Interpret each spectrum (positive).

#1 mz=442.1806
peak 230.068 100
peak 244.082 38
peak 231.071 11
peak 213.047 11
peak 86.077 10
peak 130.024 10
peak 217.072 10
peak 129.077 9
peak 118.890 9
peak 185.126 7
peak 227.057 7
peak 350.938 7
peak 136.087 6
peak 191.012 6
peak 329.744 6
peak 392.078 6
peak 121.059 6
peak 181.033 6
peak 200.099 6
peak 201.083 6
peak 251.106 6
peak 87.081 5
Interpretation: Formula candidates: C23H28N3O4S+ (score 0.18, explains 76%). RT = 7.0 min

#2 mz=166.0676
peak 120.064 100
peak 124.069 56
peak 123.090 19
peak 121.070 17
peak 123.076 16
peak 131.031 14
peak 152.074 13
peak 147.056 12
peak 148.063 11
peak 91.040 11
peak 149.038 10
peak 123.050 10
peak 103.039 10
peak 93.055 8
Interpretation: Mass differences fit H2O + NH3 to 131.031. Low-mass fragments fit 120.064 C4H10NO3+. RT = 8.2 min

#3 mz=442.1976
peak 230.078 100 "C8H12N3O5+"
peak 244.091 61 "C9H14N3O5+"
peak 231.080 19
peak 185.136 10
peak 86.080 4
peak 384.137 3
peak 201.087 3
peak 173.099 3
peak 246.097 3
peak 338.076 3
peak 245.097 2
peak 229.119 2
peak 84.066 2
peak 116.056 2
peak 213.053 2
peak 227.064 2
peak 329.163 2
peak 184.074 2
peak 314.066 2
Interpretation: Ion formula probably C23H28N3O6+. Confidence 0.81. RT = 7.9 min

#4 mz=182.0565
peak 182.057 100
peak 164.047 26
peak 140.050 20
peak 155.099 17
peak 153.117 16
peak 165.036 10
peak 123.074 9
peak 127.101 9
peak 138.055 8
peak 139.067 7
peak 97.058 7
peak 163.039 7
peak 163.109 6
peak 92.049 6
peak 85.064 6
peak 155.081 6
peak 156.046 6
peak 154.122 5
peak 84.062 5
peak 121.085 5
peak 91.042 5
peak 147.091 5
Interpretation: Low-mass fragments fit 121.085 C5H13O3+. RT = 8.3 min

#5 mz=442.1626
peak 230.060 100
peak 244.075 32
peak 185.126 10 "C7H18N2NaO2+"
peak 147.039 8 "C4H7N2O4+"
peak 213.035 7
peak 213.126 7
peak 86.075 6
peak 233.077 6
peak 116.045 5 "C3H6N3O2+"
peak 173.087 5
peak 224.089 5
peak 102.024 5
peak 404.099 5
peak 440.100 5
peak 245.066 5
peak 298.103 5
peak 91.035 5
peak 231.066 5
peak 249.060 5
peak 130.022 5
peak 329.093 4
peak 130.004 4
Interpretation: Ion formula probably C20H25N3NaO7+. This ion alone may not settle the call. Confidence 0.56. RT = 6.5 min

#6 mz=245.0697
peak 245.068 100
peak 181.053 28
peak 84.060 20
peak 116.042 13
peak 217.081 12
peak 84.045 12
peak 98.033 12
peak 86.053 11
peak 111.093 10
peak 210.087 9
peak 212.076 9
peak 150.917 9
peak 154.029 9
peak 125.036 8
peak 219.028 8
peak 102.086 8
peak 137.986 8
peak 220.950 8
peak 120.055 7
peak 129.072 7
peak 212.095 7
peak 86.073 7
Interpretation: Mass differences fit CH2O2 + H2O to 181.053. Low-mass fragments fit 111.093 C6H11N2+, 84.045 C4H6NO+. RT = 6.3 min

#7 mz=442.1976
peak 230.077 100 "C8H12N3O5+"
peak 244.089 53
peak 213.126 12 "C15H17O+"
peak 86.081 11
peak 231.081 10
peak 185.136 8
peak 245.096 5 "C18H13O+"
peak 213.055 4 "C13H9O3+"
peak 235.115 4
peak 147.053 4
peak 245.069 4
peak 213.102 3
peak 101.054 3
peak 133.037 3
peak 110.043 3
peak 143.010 3
peak 289.121 3
peak 214.053 3
peak 305.046 3
peak 107.947 3
peak 187.072 3
peak 249.111 3
Interpretation: Ion formula probably C23H28N3O6+. This scan alone may not settle the call. Confidence 0.79. RT = 7.8 min

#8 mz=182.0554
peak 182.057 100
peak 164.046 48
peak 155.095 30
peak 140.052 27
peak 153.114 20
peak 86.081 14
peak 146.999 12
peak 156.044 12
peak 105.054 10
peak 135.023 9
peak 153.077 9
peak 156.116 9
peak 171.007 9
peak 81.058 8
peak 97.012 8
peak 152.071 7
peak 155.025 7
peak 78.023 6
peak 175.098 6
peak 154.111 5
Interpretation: Mass differences fit H2O to 164.046. Low-mass fragments fit 105.054 C4H9O3+. RT = 8.2 min

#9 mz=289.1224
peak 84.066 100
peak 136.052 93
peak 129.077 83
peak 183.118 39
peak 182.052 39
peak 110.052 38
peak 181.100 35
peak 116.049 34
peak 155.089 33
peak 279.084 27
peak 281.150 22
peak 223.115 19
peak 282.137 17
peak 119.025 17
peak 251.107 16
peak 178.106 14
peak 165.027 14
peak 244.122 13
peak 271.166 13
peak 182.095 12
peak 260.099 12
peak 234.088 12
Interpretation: Unassigned. RT = 7.6 min

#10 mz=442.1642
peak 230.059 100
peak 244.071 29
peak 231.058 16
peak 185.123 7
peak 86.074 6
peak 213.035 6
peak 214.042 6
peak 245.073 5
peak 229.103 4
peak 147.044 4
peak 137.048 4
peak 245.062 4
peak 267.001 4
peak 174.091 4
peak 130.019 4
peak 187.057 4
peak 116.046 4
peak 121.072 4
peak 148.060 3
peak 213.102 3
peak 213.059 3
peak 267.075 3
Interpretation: Formula candidates: C19H28N3O7S+ (score 0.11, explains 96%). RT = 6.4 min

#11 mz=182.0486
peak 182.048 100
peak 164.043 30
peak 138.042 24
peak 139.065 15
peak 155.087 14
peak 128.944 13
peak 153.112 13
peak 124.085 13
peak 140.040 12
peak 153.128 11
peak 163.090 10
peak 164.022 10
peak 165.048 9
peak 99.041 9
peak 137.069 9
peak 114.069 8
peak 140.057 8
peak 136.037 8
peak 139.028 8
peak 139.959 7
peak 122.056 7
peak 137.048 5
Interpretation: Ion formula probably C5H12NO4S+. RT = 7.6 min

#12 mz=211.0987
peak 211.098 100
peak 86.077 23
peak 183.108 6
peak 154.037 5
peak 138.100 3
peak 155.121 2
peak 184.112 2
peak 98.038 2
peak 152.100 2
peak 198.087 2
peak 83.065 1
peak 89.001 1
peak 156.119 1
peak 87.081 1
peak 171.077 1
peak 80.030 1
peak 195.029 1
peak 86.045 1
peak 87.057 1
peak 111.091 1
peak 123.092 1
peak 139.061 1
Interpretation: Low-mass fragments fit 123.092 C7H11N2+, 87.057 C3H7N2O+. RT = 6.7 min

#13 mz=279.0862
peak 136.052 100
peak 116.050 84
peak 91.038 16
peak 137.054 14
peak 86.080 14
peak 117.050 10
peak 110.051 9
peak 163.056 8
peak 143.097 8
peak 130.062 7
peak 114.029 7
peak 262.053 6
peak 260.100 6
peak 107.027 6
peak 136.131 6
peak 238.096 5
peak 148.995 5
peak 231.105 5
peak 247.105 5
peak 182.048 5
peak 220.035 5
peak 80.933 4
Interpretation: Low-mass fragments fit 116.050 C8H6N+, 91.038 C3H7O3+. RT = 7.7 min

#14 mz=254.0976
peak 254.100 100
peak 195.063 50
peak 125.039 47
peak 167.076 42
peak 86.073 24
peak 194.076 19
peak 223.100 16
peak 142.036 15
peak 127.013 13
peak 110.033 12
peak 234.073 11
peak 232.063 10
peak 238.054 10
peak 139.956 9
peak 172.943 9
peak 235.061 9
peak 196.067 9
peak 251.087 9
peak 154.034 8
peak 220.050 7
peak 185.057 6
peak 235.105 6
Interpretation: Mass differences fit C2H4O2 to 194.076. Low-mass fragments fit 110.033 C4H4N3O+. RT = 6.3 min

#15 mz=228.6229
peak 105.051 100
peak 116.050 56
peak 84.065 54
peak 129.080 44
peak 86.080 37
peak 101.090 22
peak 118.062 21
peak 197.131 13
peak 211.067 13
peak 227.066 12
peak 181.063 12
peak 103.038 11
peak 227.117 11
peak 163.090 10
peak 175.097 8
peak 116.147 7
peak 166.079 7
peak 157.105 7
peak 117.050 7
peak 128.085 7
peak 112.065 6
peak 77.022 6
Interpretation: Unknown. RT = 7.7 min

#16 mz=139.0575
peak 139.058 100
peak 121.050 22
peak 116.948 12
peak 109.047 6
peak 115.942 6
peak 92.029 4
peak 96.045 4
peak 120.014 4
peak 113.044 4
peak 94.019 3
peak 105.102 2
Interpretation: Mass differences fit CH2O to 109.047. RT = 6.9 min

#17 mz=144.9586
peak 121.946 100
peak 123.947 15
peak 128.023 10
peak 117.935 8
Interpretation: Likely inorganic or metal-containing ion. This scan alone may not settle the call. Confidence 0.78. RT = 8.0 min

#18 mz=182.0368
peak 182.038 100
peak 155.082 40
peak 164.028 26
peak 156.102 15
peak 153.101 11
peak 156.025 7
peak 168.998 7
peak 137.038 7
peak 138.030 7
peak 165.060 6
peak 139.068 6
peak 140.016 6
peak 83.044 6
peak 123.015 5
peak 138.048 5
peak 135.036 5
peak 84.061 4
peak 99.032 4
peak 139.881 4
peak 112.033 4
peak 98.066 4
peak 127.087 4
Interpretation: Mass differences fit CO2 to 138.048, H3PO4 to 84.061. RT = 6.4 min

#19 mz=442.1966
peak 230.075 100 "C8H12N3O5+"
peak 244.089 45
peak 173.098 15
peak 231.079 13
peak 213.052 11
peak 86.073 9
peak 147.054 8 "C8H7N2O+"
peak 213.126 8 "C15H17O+"
peak 232.078 6
peak 201.098 5
peak 130.032 5
peak 167.053 5
peak 211.103 5
peak 314.143 5
peak 131.031 4
peak 326.156 4 "C16H24NO6+"
peak 116.054 4
peak 315.072 4
peak 160.091 4
peak 228.134 4
peak 356.165 4
peak 229.125 4
Interpretation: Ion formula probably C23H28N3O6+. This scan alone may not settle the call. Confidence 0.80. RT = 7.9 min

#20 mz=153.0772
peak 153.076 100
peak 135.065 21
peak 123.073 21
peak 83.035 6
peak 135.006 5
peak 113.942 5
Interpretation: Ion formula probably C6H9N4O+. RT = 7.8 min

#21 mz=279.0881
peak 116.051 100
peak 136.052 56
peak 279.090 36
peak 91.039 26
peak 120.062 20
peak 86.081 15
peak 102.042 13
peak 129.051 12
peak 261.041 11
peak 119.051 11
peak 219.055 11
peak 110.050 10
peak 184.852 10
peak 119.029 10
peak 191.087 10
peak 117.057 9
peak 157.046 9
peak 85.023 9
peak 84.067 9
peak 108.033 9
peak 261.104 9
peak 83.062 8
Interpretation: Low-mass fragments fit 91.039 C3H7O3+, 83.062 C4H7N2+. RT = 7.8 min

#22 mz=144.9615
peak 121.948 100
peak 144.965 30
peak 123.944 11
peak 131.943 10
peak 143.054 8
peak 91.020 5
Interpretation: Likely inorganic or metal-containing ion. Confidence 0.80. RT = 8.3 min

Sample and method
Study organism: Escherichia coli
MS platform: maXis 4G
Sample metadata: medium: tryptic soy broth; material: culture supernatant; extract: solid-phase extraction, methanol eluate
Study: AMG Bloom Attack
MassIVE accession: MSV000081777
